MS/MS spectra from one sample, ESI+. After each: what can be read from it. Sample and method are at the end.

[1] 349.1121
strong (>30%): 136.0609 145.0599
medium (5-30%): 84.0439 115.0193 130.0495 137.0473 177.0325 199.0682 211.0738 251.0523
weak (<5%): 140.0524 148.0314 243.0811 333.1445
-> Low-mass fragments fit 145.0599 C5H9N2O3+, 130.0495 C5H8NO3+, 84.0439 C4H6NO+. Retention 0.5 min.

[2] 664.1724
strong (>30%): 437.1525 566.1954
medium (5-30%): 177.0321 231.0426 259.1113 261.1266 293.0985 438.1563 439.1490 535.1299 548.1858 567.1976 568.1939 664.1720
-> Losses from the precursor: H3PO4 to 566.1954, C5H7NO3 to 535.1299. Tentative formulas, best first: C37H31NO9P+ (96% of fragment height). Retention 0.7 min.

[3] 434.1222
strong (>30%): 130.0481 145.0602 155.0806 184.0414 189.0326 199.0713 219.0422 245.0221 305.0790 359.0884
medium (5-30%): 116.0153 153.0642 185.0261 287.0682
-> Likely formula C16H23N3O9S ([M+H]+, ion C16H24N3O9S+). (p = 0.74). Retention 0.8 min.
Fragment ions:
- 116.0153 C4H6NOS+
- 145.0602 C5H9N2O3+
- 155.0806 C7H11N2O2+
- 184.0414 C8H10NO2S+
- 185.0261 C8H9O3S+
- 199.0713 C8H11N2O4+
- 219.0422 C7H11N2O4S+
- 245.0221 C8H9N2O5S+
- 287.0682 C11H15N2O5S+
- 305.0790 C11H17N2O6S+
- 359.0884 C14H19N2O7S+

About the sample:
Source: Mus musculus
Instrument: impact
Study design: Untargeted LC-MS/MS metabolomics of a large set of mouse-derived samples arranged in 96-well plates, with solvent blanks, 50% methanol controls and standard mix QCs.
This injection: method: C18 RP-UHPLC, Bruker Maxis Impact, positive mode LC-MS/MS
